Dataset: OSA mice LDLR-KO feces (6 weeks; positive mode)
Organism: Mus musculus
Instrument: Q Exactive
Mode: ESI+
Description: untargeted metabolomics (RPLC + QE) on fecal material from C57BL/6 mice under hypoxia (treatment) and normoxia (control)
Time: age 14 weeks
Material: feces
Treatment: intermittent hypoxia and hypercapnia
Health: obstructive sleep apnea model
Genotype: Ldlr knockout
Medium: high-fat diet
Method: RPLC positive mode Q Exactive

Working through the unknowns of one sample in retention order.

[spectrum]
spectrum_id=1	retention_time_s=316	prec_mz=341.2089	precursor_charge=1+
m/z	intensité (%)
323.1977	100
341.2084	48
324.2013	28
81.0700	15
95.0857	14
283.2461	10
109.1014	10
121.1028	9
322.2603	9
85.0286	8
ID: C20H30NaO3+; most likely C20H30O3 as [M+Na]+. No structure assigned. This scan alone may not settle the call.
Ranked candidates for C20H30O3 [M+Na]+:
- 0.05 12-Hydroxyabietic acid, CC(C)C1=CC2=CCC3C(C)(C(=O)O)CCCC3(C)C2CC1O
- 0.05 (Ent-7alpha)-7-Hydroxy-8(14),15-pimaradien-19-oic acid, C=CC1(C)C=C2C(O)CC3C(C)(C(=O)O)CCCC3(C)C2CC1
- 0.90 not listed
Peaks:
- 341.2084 precursor
- 323.1977 C20H28NaO2+ (H2O lost)
- 109.1014 C8H13+
- 95.0857 C7H11+
- 85.0286 C4H5O2+
- 81.0700 C6H9+

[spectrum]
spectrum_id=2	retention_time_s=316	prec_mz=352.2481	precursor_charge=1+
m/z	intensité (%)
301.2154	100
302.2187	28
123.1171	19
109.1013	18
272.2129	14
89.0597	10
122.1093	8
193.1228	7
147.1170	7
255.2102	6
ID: Best ion formula, uncertain: C20H34NO4+.

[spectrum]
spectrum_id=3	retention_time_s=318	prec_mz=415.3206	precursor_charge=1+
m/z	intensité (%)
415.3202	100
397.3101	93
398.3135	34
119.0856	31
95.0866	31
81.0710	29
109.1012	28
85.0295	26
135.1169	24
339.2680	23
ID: C27H43O3+; most likely C27H42O3 as [M+H]+. No structure assigned. Likely class: Steroids and steroid derivatives.
Ranked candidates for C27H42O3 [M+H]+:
- 0.05 CC(CCC1OC1(C)C)C1CCC2C3C(O)CC4=CC(=O)CCC4(C)C3CCC12C
- 0.04 CC(CCCC(C)(C)O)C1CCC2C3C=CC4=CC(=O)CC(O)C4(C)C3CCC12C
- 0.04 CC1=C(C=CC2=CCCC3(C)C2CCC3C(C)CCCC(C)(C)O)CC(O)CC1=O
- 0.87 not listed
Peaks:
- 415.3202 precursor
- 397.3101 C27H41O2+ (H2O lost)
- 339.2680 C24H35O+ (C3H8O2 lost)
- 135.1169 C10H15+
- 119.0856 C9H11+
- 109.1012 C8H13+
- 95.0866 C7H11+
- 85.0295 C4H5O2+
- 81.0710 C6H9+

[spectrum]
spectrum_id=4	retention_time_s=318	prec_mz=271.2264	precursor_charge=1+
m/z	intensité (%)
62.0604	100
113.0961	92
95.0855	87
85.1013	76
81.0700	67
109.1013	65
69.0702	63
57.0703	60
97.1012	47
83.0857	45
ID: C16H31O3+; most likely C16H30O3 as [M+H]+. No structure assigned. Likely class: Fatty Acyls.
Ranked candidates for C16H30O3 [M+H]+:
- 0.30 10-keto palmitic acid, CCCCCCC(=O)CCCCCCCCC(=O)O
- 0.70 not listed
Peaks:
- 113.0961 C7H13O+ (C9H18O2 lost)
- 109.1013 C8H13+ (C8H18O3 lost)
- 97.1012 C7H13+ (C9H18O3 lost)
- 95.0855 C7H11+ (C9H20O3 lost)
- 85.1013 C6H13+ (C10H18O3 lost)
- 83.0857 C6H11+ (C10H20O3 lost)
- 81.0700 C6H9+ (C10H22O3 lost)
- 69.0702 C5H9+
- 57.0703 C4H9+

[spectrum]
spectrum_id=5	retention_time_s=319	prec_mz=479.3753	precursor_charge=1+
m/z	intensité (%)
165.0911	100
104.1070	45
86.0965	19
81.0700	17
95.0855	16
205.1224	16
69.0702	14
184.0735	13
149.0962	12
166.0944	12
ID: By mass alone: 104.1070 C5H14NO+, 95.0855 C7H11+, 86.0965 C5H12N+, 81.0700 C6H9+, 69.0702 C5H9+.

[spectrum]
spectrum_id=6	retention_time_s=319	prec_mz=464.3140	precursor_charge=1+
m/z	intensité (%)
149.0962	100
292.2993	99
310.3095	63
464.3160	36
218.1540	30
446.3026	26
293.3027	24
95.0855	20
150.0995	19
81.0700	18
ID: Probably LPE O-18:2, C23H46NO6P, as [M+H]+.
Peaks:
- 464.3160 precursor
- 446.3026 C23H45NO5P+ (H2O lost)
- 310.3095 C20H40NO+ (C3H7O5P lost)
- 292.2993 C20H38N+ (C3H9O6P lost)
- 218.1540 C14H20NO+
- 149.0962 C10H13O+
- 95.0855 C7H11+
- 81.0700 C6H9+

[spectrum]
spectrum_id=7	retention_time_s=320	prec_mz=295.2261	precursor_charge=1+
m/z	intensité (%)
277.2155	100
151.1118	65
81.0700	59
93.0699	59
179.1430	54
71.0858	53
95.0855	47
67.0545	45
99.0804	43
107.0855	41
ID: C18H31O3+; most likely C18H30O3 as [M+H]+. No structure assigned. Likely class: Fatty Acyls.
Peaks:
- 277.2155 C18H29O2+ (H2O lost)
- 179.1430 C12H19O+ (C6H12O2 lost)
- 151.1118 C10H15O+ (C8H16O2 lost)
- 107.0855 C8H11+ (C10H20O3 lost)
- 99.0804 C6H11O+ (C12H20O2 lost)
- 95.0855 C7H11+
- 93.0699 C7H9+
- 81.0700 C6H9+
- 71.0858 C5H11+
- 67.0545 C5H7+

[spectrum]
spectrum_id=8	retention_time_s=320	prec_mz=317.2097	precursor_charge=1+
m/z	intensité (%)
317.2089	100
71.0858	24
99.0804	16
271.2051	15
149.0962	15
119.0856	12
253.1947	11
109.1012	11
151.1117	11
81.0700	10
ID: C18H30NaO3+; most likely C18H30O3 as [M+Na]+. No structure assigned.
Peaks:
- 317.2089 precursor
- 271.2051 C17H28NaO+ (CH2O2 lost)
- 151.1117 C10H15O+ (C8H15NaO2 lost)
- 149.0962 C10H13O+ (C8H17NaO2 lost)
- 119.0856 C9H11+ (C9H19NaO3 lost)
- 109.1012 C8H13+
- 99.0804 C6H11O+
- 81.0700 C6H9+
- 71.0858 C5H11+

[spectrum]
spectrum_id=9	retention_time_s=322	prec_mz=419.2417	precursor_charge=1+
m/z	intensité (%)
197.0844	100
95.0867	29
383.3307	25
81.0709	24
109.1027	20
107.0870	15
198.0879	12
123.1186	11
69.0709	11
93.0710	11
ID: The ion is C24H35O6+. This scan alone may not settle the call. Much of the strong signal is not assigned to this ion.

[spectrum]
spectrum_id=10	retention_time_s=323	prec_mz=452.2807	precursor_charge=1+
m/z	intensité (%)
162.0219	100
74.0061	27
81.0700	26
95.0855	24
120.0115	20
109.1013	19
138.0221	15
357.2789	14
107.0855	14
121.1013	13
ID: [M+H]+ of C25H41NO4S; best candidate, uncertain: CC(=O)NC(CS(=O)CC=C(C)CCC=C(C)CCC=C(C)CCC=C(C)C)C(=O)O.
Ranked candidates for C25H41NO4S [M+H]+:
- 0.51 CC(=O)NC(CS(=O)CC=C(C)CCC=C(C)CCC=C(C)CCC=C(C)C)C(=O)O
- 0.49 not listed
Peaks:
- 357.2789 C24H37O2+ (CH5NO2S lost)
- 162.0219 C5H8NO3S+
- 138.0221 C3H8NO3S+
- 121.1013 C9H13+
- 120.0115 C3H6NO2S+
- 109.1013 C8H13+
- 107.0855 C8H11+
- 95.0855 C7H11+
- 81.0700 C6H9+
- 74.0061 C2H4NS+

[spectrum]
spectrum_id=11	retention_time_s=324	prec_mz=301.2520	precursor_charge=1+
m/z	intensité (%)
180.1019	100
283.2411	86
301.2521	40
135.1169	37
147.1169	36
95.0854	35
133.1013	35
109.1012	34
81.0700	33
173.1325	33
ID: The ion is C21H33O+.
Ranked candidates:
- 0.16 3alpha-hydroxy-5alpha-pregnan-20-one, CC(=O)C1CCC2C3CCC4CC(O)CCC4(C)C3CCC12C as [M+H-H2O]+
- 0.04 5alpha-Pregn-2-en-20-one, CC(=O)C1CCC2C3CCC4CC=CCC4(C)C3CCC12C as [M+H]+
- 0.80 not listed
Peaks:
- 301.2521 precursor
- 283.2411 C21H31+ (H2O lost)
- 173.1325 C13H17+ (C8H16O lost)
- 147.1169 C11H15+ (C10H18O lost)
- 135.1169 C10H15+ (C11H18O lost)
- 133.1013 C10H13+ (C11H20O lost)
- 109.1012 C8H13+ (C13H20O lost)
- 95.0854 C7H11+
- 81.0700 C6H9+

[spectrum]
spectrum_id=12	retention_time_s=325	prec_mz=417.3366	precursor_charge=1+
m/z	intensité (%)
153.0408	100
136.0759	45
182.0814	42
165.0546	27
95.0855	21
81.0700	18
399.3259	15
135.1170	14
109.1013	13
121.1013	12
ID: The ion is C27H45O3+. Much of the strong signal is not assigned to this ion.

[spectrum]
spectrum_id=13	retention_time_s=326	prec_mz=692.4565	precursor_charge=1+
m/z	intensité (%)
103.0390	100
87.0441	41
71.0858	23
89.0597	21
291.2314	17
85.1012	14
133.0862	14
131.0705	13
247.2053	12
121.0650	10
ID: [M+NH4]+ of C35H62O12; a weak lead is CCCCCCCCCc1ccc(OCCOCCOCCOCCOCCOCCOCCOCCOCCOCC(=O)O)cc1 or something close to it.
Ranked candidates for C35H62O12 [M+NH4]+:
- 0.42 CCCCCCCCCc1ccc(OCCOCCOCCOCCOCCOCCOCCOCCOCCOCC(=O)O)cc1
- 0.06 CCC(C)CCC(CC)c1ccc(OCCOCCOCCOCCOCCOCCOCCOCCOCCOCC(=O)O)cc1
- 0.52 not listed
Peaks:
- 291.2314 C19H31O2+
- 247.2053 C17H27O+
- 133.0862 C6H13O3+
- 131.0705 C6H11O3+
- 121.0650 C8H9O+
- 103.0390 C4H7O3+
- 89.0597 C4H9O2+
- 87.0441 C4H7O2+
- 85.1012 C6H13+
- 71.0858 C5H11+

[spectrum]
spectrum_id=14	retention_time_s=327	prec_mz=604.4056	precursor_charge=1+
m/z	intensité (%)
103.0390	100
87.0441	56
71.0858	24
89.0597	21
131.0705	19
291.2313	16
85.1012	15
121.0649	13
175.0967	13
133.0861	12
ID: [M+NH4]+ of C31H54O10; a weak lead is CCCCCCCCCc1ccc(OCCOCCOCCOCCOCCOCCOCCOCC(=O)O)cc1 or something close to it. Likely class: Phenol ethers.
Ranked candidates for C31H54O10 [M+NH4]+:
- 0.39 CCCCCCCCCc1ccc(OCCOCCOCCOCCOCCOCCOCCOCC(=O)O)cc1
- 0.05 CCC(C)CCC(CC)c1ccc(OCCOCCOCCOCCOCCOCCOCCOCC(=O)O)cc1
- 0.03 CCCCCCC(C)(C)c1ccc(OCCOCCOCCOCCOCCOCCOCCOCC(=O)O)cc1 (in silico)
- 0.53 not listed
Peaks:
- 291.2313 C19H31O2+
- 175.0967 C8H15O4+
- 133.0861 C6H13O3+
- 131.0705 C6H11O3+
- 121.0649 C8H9O+
- 103.0390 C4H7O3+
- 89.0597 C4H9O2+
- 87.0441 C4H7O2+
- 85.1012 C6H13+
- 71.0858 C5H11+

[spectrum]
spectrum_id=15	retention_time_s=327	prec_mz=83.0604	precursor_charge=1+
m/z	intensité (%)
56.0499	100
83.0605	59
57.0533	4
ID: C4H7N2+; most likely C4H6N2 as [M+H]+. No structure assigned.
Ranked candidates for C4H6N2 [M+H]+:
- 0.29 Fomepizole, Cc1cn[nH]c1
- 0.08 4-methylimidazole, Cc1cnc[nH]1
- 0.08 1-Methylimidazole, Cn1ccnc1
- 0.04 2-Methylimidazole, Cc1ncc[nH]1
- 0.51 not listed
Peaks:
- 83.0605 precursor
- 56.0499 C3H6N+ (HCN lost)

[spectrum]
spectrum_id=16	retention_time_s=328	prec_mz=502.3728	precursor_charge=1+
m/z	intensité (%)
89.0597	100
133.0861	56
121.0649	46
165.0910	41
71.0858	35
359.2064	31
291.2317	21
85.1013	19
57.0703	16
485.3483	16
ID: [M+NH4]+ of C27H48O7; a weak lead is CCCCCCCCCc1ccc(OCCOCCOCCOCCOCCOCCO)cc1 or something close to it. Likely class: Benzene and substituted derivatives.
Ranked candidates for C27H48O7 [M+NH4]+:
- 0.21 CCCCCCC(C)(C)c1ccc(OCCOCCOCCOCCOCCOCCO)cc1
- 0.14 CCCCCCCCCc1ccc(OCCOCCOCCOCCOCCOCCO)cc1
- 0.65 not listed
Peaks:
- 485.3483 C27H49O7+ (NH3 lost)
- 359.2064 C18H31O7+ (C9H21N lost)
- 165.0910 C10H13O2+
- 121.0649 C8H9O+
- 85.1013 C6H13+
- 71.0858 C5H11+
- 57.0703 C4H9+

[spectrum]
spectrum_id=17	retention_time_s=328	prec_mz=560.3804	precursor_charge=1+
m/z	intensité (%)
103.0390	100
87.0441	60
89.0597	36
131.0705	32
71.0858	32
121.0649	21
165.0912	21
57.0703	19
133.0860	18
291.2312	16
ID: [M+NH4]+ of C29H50O9; a weak lead is CCCCCCCCCc1ccc(OCCOCCOCCOCCOCCOCCOCC(=O)O)cc1 or something close to it.
Ranked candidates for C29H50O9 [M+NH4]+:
- 0.36 CCCCCCCCCc1ccc(OCCOCCOCCOCCOCCOCCOCC(=O)O)cc1
- 0.08 CCC(C)CCC(CC)c1ccc(OCCOCCOCCOCCOCCOCCOCC(=O)O)cc1
- 0.56 not listed
Peaks:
- 291.2312 C19H31O2+
- 165.0912 C10H13O2+
- 133.0860 C6H13O3+
- 131.0705 C6H11O3+
- 121.0649 C8H9O+
- 103.0390 C4H7O3+
- 89.0597 C4H9O2+
- 87.0441 C4H7O2+
- 71.0858 C5H11+
- 57.0703 C4H9+

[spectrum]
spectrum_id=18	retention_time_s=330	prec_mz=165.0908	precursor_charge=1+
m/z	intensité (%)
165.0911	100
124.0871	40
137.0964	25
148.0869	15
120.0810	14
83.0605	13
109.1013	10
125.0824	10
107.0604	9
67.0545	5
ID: Precursor loses CO to 137.0964. By mass alone: 120.0810 C8H10N+, 109.1013 C8H13+, 107.0604 C6H7N2+, 67.0545 C5H7+.

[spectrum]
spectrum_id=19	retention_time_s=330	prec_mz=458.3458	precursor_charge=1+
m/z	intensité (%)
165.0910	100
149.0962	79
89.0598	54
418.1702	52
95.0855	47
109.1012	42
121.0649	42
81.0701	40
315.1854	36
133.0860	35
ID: C25H48NO6+; most likely C25H44O6 as [M+NH4]+. No structure assigned. This scan alone may not settle the call.
Ranked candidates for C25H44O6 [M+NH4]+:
- 0.13 CCCCCCC(C)(C)c1ccc(OCCOCCOCCOCCOCCO)cc1
- 0.11 CCCCCCCCCc1ccc(OCCOCCOCCOCCOCCO)cc1
- 0.76 not listed
Peaks:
- 165.0910 C10H13O2+
- 149.0962 C10H13O+
- 121.0649 C8H9O+
- 109.1012 C8H13+
- 95.0855 C7H11+
- 81.0701 C6H9+

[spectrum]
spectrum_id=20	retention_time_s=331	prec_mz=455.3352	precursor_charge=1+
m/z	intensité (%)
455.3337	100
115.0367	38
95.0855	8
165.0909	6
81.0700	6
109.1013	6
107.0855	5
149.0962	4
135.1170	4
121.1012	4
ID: Best ion formula, uncertain: C24H48NaO6+. This scan alone may not settle the call.
Peaks:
- 455.3337 precursor
- 165.0909 C10H13O2+
- 149.0962 C10H13O+
- 135.1170 C10H15+
- 121.1012 C9H13+
- 115.0367 C3H8NaO3+
- 109.1013 C8H13+
- 107.0855 C8H11+
- 95.0855 C7H11+
- 81.0700 C6H9+

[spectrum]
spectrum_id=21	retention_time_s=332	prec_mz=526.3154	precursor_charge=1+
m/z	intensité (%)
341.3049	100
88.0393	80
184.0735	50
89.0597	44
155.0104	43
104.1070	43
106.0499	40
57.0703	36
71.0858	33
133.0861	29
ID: Tentatively the lipid LPS 18:0 (C24H48NO9P, [M+H]+).
Peaks:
- 341.3049 C21H41O3+ (C3H8NO6P lost)
- 184.0735 C5H15NO4P+
- 155.0104 C3H8O5P+
- 133.0861 C6H13O3+
- 106.0499 C3H8NO3+
- 104.1070 C5H14NO+
- 89.0597 C4H9O2+
- 88.0393 C3H6NO2+
- 71.0858 C5H11+
- 57.0703 C4H9+

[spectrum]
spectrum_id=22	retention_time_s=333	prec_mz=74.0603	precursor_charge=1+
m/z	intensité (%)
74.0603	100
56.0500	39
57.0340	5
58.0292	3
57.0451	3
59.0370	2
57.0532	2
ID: C3H8NO+; most likely C3H7NO as [M+H]+. No structure assigned.
Ranked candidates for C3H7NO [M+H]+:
- 0.42 Aminoacetone, CC(=O)CN
- 0.06 Acetone oxime, CC(C)=NO
- 0.03 N-Methylacetamide, CNC(C)=O
- 0.03 3-Aminopropanal, NCCC=O
- 0.46 not listed
Peaks:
- 74.0603 precursor
- 58.0292 C2H4NO+ (CH4 lost)
- 57.0340 C3H5O+ (NH3 lost)
- 56.0500 C3H6N+ (H2O lost)

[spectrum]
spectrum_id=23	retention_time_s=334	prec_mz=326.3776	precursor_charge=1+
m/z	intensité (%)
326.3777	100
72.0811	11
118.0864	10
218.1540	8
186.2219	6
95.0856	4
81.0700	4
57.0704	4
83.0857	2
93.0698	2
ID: Best ion formula, uncertain: C22H48N+. This scan alone may not settle the call.

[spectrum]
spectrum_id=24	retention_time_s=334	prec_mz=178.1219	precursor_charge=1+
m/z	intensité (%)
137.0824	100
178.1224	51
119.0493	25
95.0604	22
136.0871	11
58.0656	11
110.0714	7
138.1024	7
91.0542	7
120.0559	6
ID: The ion is C11H16NO+. This scan alone may not settle the call.

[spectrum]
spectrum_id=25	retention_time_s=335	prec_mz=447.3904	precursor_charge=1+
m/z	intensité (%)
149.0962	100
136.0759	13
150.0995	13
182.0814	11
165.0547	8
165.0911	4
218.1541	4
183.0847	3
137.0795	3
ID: Formula candidates: C23H51N4O4+ (score 0.08, explains 92%).

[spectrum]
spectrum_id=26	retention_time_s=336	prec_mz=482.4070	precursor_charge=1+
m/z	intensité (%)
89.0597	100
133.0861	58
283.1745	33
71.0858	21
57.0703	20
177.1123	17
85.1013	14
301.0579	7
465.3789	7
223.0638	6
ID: C25H56NO7+; most likely C25H52O7 as [M+NH4]+. No structure assigned. Likely class: Organooxygen compounds.
Ranked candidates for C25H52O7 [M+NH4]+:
- 0.28 CCCCCCCCCCCCCOCCOCCOCCOCCOCCOCCO
- 0.06 CCCCCCCCCCCC(C)OCCOCCOCCOCCOCCOCCO (in silico)
- 0.66 not listed
Peaks:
- 465.3789 C25H53O7+ (NH3 lost)
- 283.1745 C12H27O7+ (C13H29N lost)
- 85.1013 C6H13+
- 71.0858 C5H11+
- 57.0703 C4H9+

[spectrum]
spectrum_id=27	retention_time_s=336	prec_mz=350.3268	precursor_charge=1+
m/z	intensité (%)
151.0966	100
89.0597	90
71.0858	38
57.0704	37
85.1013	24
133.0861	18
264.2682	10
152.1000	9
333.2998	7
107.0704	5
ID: [M+NH4]+ of C19H40O4; a weak lead is 2-[2-(2-tridecoxyethoxy)ethoxy]ethanol, CCCCCCCCCCCCCOCCOCCOCCO or something close to it. Likely class: Organooxygen compounds.
Ranked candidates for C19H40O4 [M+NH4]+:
- 0.58 2-[2-(2-tridecoxyethoxy)ethoxy]ethanol, CCCCCCCCCCCCCOCCOCCOCCO
- 0.07 2-[2-[2-(11-methyldodecoxy)ethoxy]ethoxy]ethanol, CC(C)CCCCCCCCCCOCCOCCOCCO
- 0.35 not listed
Peaks:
- 333.2998 C19H41O4+ (NH3 lost)
- 264.2682 C18H34N+ (CH10O4 lost)
- 151.0966 C6H15O4+ (C13H29N lost)
- 107.0704 C4H11O3+
- 85.1013 C6H13+
- 71.0858 C5H11+
- 57.0704 C4H9+

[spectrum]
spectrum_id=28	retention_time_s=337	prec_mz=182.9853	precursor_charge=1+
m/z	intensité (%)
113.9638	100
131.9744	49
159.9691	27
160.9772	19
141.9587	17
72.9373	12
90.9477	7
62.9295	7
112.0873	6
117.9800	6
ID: Likely inorganic or metal-containing ion.

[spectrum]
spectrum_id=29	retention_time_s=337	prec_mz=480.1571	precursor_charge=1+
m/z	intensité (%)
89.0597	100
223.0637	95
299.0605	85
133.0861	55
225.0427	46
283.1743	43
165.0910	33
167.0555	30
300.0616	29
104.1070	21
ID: By mass alone: 104.1070 C5H14NO+, 89.0597 C4H9O2+.

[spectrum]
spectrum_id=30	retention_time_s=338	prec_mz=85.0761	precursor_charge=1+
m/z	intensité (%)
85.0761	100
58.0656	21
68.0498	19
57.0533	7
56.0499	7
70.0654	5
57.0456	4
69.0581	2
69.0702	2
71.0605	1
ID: C4H9N2+; most likely C4H8N2 as [M+H]+. No structure assigned.
Peaks:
- 85.0761 precursor
- 71.0605 C3H7N2+ (CH2 lost)
- 68.0498 C4H6N+ (NH3 lost)
- 58.0656 C3H8N+ (HCN lost)
- 57.0456 C2H5N2+ (C2H4 lost)
- 56.0499 C3H6N+ (CH3N lost)

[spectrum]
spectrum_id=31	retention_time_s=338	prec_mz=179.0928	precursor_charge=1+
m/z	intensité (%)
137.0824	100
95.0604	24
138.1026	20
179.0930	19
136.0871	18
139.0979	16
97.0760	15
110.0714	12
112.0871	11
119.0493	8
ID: C8H11N4O+; most likely C8H10N4O as [M+H]+. No structure assigned.
Peaks:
- 179.0930 precursor
- 137.0824 C6H9N4+ (C2H2O lost)
- 136.0871 C7H10N3+ (HNCO lost)
- 112.0871 C5H10N3+ (C3HNO lost)
- 110.0714 C5H8N3+ (C3H3NO lost)
- 97.0760 C5H9N2+ (C3H2N2O lost)
- 95.0604 C5H7N2+ (C3H4N2O lost)

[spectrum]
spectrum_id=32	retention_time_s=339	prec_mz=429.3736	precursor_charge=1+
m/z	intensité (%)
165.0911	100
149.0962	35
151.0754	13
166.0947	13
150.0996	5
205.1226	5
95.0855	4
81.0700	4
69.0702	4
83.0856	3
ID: C29H49O2+; most likely C29H48O2 as [M+H]+. No structure assigned. Likely class: Prenol lipids.
Ranked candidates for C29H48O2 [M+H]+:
- 0.29 Cc1c(C)c2c(c(C)c1O)CCC(C)(C=CCC(C)CCCC(C)CCCC(C)C)O2
- 0.03 CCCCCCCCCCCCCC=CCC1(C)CCc2c(C)c(O)c(C)c(C)c2O1
- 0.03 C=C(C)C(CCC(C)CCCC(C)C)CCC1(C)CCc2c(C)c(O)c(C)c(C)c2O1
- 0.65 not listed
Peaks:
- 205.1226 C13H17O2+
- 165.0911 C10H13O2+
- 151.0754 C9H11O2+
- 149.0962 C10H13O+
- 95.0855 C7H11+

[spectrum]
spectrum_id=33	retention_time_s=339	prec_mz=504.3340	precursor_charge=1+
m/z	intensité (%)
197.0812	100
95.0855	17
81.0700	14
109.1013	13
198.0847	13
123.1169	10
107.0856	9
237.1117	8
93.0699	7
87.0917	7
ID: C29H46NO6+; most likely C29H42O6 as [M+NH4]+. No structure assigned.
Peaks:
- 237.1117 C13H17O4+
- 197.0812 C10H13O4+
- 123.1169 C9H15+
- 109.1013 C8H13+
- 107.0856 C8H11+
- 95.0855 C7H11+
- 93.0699 C7H9+
- 81.0700 C6H9+

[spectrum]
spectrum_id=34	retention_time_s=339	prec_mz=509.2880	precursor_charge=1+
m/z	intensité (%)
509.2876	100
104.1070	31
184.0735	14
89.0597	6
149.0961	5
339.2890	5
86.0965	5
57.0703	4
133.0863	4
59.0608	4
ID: By mass alone: 133.0863 C6H13O3+, 104.1070 C5H14NO+, 89.0597 C4H9O2+, 86.0965 C5H12N+, 59.0608 C2H7N2+, 57.0703 C4H9+.
